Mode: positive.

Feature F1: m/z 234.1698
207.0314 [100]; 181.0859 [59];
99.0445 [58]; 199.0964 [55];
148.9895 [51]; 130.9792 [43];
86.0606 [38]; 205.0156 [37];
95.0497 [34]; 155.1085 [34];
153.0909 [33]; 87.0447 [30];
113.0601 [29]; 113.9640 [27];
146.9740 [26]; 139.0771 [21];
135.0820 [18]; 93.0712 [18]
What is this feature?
Tentative composition C11H24NO4+. Much of the strong signal is not assigned to this ion. Retention 40 s.

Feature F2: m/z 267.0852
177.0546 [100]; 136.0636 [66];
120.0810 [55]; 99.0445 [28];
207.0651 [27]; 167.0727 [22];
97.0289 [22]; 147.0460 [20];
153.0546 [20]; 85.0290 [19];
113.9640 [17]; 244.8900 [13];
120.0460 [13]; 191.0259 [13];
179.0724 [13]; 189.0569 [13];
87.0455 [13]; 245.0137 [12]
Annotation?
Neutral losses: C2H4O2 to 207.0651. Small ions: 120.0810 C8H10N+, 99.0445 C5H7O2+, 97.0289 C5H5O2+, 85.0290 C4H5O2+. Possible markers: 120.0810 (phenylalanine immonium). Retention 33 s.

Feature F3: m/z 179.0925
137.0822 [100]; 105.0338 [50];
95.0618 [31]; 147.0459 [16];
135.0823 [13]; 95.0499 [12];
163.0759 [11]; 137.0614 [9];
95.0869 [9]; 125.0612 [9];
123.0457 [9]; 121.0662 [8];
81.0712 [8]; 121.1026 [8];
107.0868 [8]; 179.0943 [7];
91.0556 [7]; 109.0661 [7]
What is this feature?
Tentative composition C8H11N4O+. A better scan would help confirm this. Retention 21 s.
Peak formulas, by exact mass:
179.0943 C8H11N4O+ (precursor)
137.0822 C6H9N4+ loss of C2H2O
95.0499 C6H7O+ loss of C2H4N4

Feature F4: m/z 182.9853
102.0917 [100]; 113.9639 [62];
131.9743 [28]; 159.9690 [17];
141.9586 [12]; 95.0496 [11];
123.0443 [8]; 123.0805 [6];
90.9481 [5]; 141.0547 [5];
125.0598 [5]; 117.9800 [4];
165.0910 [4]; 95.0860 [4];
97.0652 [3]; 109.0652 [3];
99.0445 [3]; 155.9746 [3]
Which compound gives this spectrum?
Likely iron adduct ion: FeC5H7N2O2+. Retention 35 s.

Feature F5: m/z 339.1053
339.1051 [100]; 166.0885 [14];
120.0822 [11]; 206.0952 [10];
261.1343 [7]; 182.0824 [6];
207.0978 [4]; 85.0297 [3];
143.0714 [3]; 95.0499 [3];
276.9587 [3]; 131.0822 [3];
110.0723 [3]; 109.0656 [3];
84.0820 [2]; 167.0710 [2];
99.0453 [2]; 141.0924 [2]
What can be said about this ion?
Small ions: 167.0710 C9H11O3+, 109.0656 C7H9O+, 95.0499 C6H7O+. Retention 37 s.

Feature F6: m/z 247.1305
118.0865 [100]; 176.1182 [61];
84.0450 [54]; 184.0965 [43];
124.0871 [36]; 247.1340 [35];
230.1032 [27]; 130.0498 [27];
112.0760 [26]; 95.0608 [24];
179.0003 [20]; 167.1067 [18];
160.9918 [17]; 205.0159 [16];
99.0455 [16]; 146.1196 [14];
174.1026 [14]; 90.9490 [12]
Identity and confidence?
Tentative composition C13H20NaO3+. Another ion of the same compound would help confirm this. Much of the strong signal is not assigned to this ion. Retention 32 s.

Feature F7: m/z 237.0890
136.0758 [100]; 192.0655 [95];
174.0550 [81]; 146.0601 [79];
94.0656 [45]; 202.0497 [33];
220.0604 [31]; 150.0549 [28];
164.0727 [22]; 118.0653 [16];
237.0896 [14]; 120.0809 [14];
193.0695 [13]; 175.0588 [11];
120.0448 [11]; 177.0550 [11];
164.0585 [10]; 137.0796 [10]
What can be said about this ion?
Likely calcium adduct ion: CaC7H19NO5+. Retention 36 s.

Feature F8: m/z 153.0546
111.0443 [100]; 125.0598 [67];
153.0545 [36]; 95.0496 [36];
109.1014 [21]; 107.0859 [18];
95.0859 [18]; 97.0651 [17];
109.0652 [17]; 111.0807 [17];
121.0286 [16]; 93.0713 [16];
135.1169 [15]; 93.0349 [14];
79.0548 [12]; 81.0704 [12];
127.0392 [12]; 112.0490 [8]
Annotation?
C8H9O3+; most likely C8H8O3 as [M+H]+. No structure assigned. Retention 26 s.
Peak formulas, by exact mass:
153.0545 C8H9O3+ (precursor)
127.0392 C6H7O3+ loss of C2H2
125.0598 C7H9O2+ loss of CO
121.0286 C7H5O2+ loss of CH4O
111.0443 C6H7O2+ loss of C2H2O
109.0652 C7H9O+ loss of CO2
97.0651 C6H9O+ loss of C2O2
95.0496 C6H7O+ loss of C2H2O2
81.0704 C6H9+ loss of C2O3
79.0548 C6H7+ loss of C2H2O3

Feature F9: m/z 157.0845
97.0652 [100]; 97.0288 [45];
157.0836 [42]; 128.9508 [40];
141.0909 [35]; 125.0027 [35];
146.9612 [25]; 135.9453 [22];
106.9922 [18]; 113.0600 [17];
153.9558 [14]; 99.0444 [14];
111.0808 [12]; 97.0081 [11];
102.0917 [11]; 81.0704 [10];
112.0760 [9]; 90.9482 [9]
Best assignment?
Small ions: 113.0600 C6H9O2+, 112.0760 C6H10NO+, 111.0808 C7H11O+, 99.0444 C5H7O2+, 97.0652 C6H9O+, 97.0288 C5H5O2+, 81.0704 C6H9+. Retention 40 s.

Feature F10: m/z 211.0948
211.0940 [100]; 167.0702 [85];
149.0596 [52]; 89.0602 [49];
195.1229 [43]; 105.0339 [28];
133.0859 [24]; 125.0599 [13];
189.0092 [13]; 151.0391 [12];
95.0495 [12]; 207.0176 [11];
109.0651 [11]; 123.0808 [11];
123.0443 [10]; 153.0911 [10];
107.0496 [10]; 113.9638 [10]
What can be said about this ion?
Tentative composition C9H16NaO4+. A better scan would help confirm this. Retention 40 s.

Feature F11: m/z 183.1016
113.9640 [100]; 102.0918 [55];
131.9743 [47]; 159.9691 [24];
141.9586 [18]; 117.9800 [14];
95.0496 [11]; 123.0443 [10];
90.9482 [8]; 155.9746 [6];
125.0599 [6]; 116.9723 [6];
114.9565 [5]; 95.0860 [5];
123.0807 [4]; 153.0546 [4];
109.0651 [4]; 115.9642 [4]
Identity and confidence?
Tentative composition C10H15O3+. Much of the strong signal is not assigned to this ion. Retention 32 s.

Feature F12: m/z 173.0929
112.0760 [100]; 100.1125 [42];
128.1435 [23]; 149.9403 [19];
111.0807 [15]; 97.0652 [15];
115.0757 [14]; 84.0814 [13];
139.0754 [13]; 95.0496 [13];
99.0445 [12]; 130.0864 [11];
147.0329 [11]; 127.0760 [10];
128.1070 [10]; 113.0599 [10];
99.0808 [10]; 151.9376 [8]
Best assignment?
C7H13N2O3+; most likely C7H12N2O3 as [M+H]+. No structure assigned. Retention 32 s.
Peak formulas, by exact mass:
130.0864 C6H12NO2+ loss of HNCO
115.0757 C6H11O2+ loss of CH2N2O
113.0599 C6H9O2+ loss of CH4N2O
112.0760 C6H10NO+ loss of CH3NO2
99.0808 C6H11O+ loss of CH2N2O2
99.0445 C5H7O2+ loss of C2H6N2O
97.0652 C6H9O+ loss of CH4N2O2
95.0496 C6H7O+ loss of CH6N2O2
84.0814 C5H10N+ loss of C2H3NO3

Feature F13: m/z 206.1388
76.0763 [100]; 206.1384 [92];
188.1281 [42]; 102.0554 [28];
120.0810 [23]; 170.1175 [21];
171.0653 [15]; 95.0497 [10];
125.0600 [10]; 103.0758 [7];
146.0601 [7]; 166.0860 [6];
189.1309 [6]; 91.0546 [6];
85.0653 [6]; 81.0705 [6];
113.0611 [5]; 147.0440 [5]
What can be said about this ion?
[M+H]+ of C9H19NO4, probably Dexpanthenol, CC(C)(CO)C(O)C(=O)NCCCO. Retention 36 s.
Peak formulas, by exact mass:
206.1384 C9H20NO4+ (precursor)
188.1281 C9H18NO3+ loss of H2O
170.1175 C9H16NO2+ loss of 2 H2O
125.0600 C7H9O2+ loss of C2H11NO2
120.0810 C8H10N+ loss of CH10O4
103.0758 C5H11O2+
102.0554 C4H8NO2+
95.0497 C6H7O+
91.0546 C7H7+
85.0653 C5H9O+
81.0705 C6H9+
76.0763 C3H10NO+
Candidates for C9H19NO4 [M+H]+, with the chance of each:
Dexpanthenol, CC(C)(CO)C(O)C(=O)NCCCO (79%)
not listed (21%)

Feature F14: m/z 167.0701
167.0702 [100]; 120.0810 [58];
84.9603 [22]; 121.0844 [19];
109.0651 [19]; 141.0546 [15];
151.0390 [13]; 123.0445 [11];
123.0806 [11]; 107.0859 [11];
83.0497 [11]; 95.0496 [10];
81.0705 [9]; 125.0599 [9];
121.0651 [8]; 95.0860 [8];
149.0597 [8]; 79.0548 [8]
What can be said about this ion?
Neutral losses: C2H2O to 125.0599, CO2 to 123.0806, CH2O2 to 121.0651, C3H2O3 to 81.0705. Small ions: 141.0546 C7H9O3+, 125.0599 C7H9O2+, 123.0806 C8H11O+, 123.0445 C7H7O2+, 121.0651 C8H9O+, 109.0651 C7H9O+, 107.0859 C8H11+, 95.0860 C7H11+, 95.0496 C6H7O+, 83.0497 C5H7O+, 81.0705 C6H9+, 79.0548 C6H7+. Retention 41 s.

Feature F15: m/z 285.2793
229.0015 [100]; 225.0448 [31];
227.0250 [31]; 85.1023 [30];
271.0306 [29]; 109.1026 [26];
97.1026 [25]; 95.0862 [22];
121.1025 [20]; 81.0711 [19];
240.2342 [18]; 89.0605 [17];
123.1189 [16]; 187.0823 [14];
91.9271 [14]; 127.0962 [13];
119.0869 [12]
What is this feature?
Tentative composition C18H37O2+. Much of the strong signal is not assigned to this ion. Retention 26 s.

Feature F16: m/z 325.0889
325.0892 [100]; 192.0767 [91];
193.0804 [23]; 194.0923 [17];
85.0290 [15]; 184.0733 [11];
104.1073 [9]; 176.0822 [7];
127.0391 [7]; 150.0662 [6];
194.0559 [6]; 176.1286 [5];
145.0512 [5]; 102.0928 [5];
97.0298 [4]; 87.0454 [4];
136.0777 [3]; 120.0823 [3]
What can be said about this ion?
Tentative composition C13H18NaO8+. A better scan would help confirm this. Retention 34 s.
Peak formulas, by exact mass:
325.0892 C13H18NaO8+ (precursor)
184.0733 C9H12O4+•
127.0391 C6H7O3+
85.0290 C4H5O2+

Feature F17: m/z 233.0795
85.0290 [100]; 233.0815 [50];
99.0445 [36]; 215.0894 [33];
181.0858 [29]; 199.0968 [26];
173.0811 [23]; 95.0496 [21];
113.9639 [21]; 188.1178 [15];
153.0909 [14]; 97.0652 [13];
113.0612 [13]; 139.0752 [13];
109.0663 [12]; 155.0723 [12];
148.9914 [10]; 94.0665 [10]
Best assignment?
Tentative composition C11H14NaO4+. Another ion of the same compound would help confirm this. Retention 35 s.
Peak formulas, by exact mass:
181.0858 C10H13O3+ loss of CHNaO
173.0811 C8H13O4+ loss of C3HNa
153.0909 C9H13O2+ loss of C2HNaO2
139.0752 C8H11O2+ loss of C3H3NaO2
99.0445 C5H7O2+
97.0652 C6H9O+
95.0496 C6H7O+
85.0290 C4H5O2+

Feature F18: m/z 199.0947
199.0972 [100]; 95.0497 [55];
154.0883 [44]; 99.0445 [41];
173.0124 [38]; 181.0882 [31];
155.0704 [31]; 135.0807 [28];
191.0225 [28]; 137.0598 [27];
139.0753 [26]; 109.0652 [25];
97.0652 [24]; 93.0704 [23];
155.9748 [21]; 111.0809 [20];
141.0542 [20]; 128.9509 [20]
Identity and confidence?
C10H15O4+; most likely C10H14O4 as [M+H]+. No structure assigned. Retention 33 s.
Peak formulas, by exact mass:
199.0972 C10H15O4+ (precursor)
155.0704 C8H11O3+ loss of C2H4O
141.0542 C7H9O3+ loss of C3H6O
139.0753 C8H11O2+ loss of C2H4O2
137.0598 C8H9O2+ loss of C2H6O2
135.0807 C9H11O+ loss of CH2O2 + H2O
111.0809 C7H11O+ loss of C3H4O3
109.0652 C7H9O+ loss of C3H6O3
99.0445 C5H7O2+
97.0652 C6H9O+
95.0497 C6H7O+
93.0704 C7H9+

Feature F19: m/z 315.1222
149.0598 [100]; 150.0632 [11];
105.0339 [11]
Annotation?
[M+H]+ of C18H18O5; probably Diethylene glycol dibenzoate, O=C(OCCOCCOC(=O)c1ccccc1)c1ccccc1 or a near isomer. Retention 30 s.
Peak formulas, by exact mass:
149.0598 C9H9O2+
105.0339 C7H5O+
Candidates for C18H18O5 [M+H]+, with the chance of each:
Diethylene glycol dibenzoate, O=C(OCCOCCOC(=O)c1ccccc1)c1ccccc1 (42%)
not listed (58%)

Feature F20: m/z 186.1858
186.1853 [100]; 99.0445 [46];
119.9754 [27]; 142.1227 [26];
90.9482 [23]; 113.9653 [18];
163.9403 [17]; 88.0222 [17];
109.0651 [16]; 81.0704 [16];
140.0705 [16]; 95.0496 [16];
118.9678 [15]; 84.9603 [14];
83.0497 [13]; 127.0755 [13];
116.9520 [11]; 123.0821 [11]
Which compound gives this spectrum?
Reads as inorganic or metal-containing ion. A better scan would help confirm this. Retention 33 s.

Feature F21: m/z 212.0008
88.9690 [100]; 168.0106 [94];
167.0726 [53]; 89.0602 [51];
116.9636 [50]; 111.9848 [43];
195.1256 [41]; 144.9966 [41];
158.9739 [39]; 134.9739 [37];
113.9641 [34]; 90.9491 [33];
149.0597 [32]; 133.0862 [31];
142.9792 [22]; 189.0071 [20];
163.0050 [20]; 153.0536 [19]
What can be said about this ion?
Likely iron adduct ion: FeC7H10NO3+. Retention 34 s.

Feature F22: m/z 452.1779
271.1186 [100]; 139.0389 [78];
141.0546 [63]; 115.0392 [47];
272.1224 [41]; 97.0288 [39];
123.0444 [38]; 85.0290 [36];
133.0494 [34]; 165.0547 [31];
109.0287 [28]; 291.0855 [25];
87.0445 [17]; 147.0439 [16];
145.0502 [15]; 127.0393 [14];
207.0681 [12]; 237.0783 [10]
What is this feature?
[M+NH4]+ of C18H26O12; a weak lead is COc1cc(OC2OC(COC3OCC(O)(CO)C3O)C(O)C(O)C2O)ccc1O or something close to it. Retention 36 s.
Peak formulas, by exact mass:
291.0855 C15H15O6+
271.1186 C13H19O6+
237.0783 C15H11NO2+•
207.0681 C14H9NO+•
165.0547 C9H9O3+
147.0439 C9H7O2+
145.0502 C6H9O4+
141.0546 C7H9O3+
139.0389 C7H7O3+
133.0494 C5H9O4+
127.0393 C6H7O3+
123.0444 C7H7O2+
115.0392 C5H7O3+
109.0287 C6H5O2+
97.0288 C5H5O2+
87.0445 C4H7O2+
85.0290 C4H5O2+

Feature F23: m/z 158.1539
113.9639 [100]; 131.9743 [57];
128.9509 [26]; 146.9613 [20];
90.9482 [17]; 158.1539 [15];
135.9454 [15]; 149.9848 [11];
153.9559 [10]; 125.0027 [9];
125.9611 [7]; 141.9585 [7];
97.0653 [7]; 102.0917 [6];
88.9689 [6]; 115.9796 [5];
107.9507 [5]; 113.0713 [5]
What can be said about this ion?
Composition C9H20NO+; not identified further. A better scan would help confirm this. Much of the strong signal is not assigned to this ion. Retention 31 s.

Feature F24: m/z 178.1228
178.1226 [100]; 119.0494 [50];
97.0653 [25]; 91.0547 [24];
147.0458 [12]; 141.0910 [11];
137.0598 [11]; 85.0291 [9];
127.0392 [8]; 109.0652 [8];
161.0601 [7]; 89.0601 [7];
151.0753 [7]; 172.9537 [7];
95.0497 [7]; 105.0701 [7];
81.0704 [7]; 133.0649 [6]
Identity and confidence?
Tentative composition C11H16NO+. Retention 38 s.
Peak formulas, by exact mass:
178.1226 C11H16NO+ (precursor)
133.0649 C9H9O+ loss of C2H7N
119.0494 C8H7O+ loss of C3H9N
109.0652 C7H9O+ loss of C4H7N
105.0701 C8H9+ loss of C3H7NO
97.0653 C6H9O+ loss of C5H7N
95.0497 C6H7O+ loss of C5H9N
91.0547 C7H7+ loss of C4H9NO
81.0704 C6H9+ loss of C5H7NO

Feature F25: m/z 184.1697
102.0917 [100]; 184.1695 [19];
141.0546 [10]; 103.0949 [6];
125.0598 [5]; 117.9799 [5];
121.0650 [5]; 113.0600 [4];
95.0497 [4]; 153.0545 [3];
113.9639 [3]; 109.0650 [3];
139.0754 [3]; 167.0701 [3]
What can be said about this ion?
C11H22NO+; most likely C11H21NO as [M+H]+. No structure assigned. Retention 37 s.
Peak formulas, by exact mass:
184.1695 C11H22NO+ (precursor)
102.0917 C5H12NO+ loss of C6H10
95.0497 C6H7O+ loss of C5H15N

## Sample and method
Listed for the study as a whole: Homo sapiens, environmental samples
Mass spectrometer: Orbitrap (Q-Exactive)
Preparation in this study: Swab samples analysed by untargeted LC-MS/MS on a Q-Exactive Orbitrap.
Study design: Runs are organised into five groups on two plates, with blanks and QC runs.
Material: swab
